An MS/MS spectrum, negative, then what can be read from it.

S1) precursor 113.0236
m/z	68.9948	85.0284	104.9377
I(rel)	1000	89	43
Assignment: The ion is C5H5O3-. A better scan would help confirm this. Some main peaks are unassigned, so the spectrum may be mixed. The spectrum may be mixed. Observed at 2.5 min. Collision energy 57.

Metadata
Instrument: Thermo Q Exactive HF hybrid Orbitrap
Study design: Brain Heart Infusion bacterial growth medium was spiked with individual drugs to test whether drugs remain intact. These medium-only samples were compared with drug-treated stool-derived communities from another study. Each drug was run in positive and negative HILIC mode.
Dose: 20 µM
Material: bacterial growth medium
Run type: medium control
Medium: Brain Heart Infusion
Treatment: Enalaprilmaleate
Study: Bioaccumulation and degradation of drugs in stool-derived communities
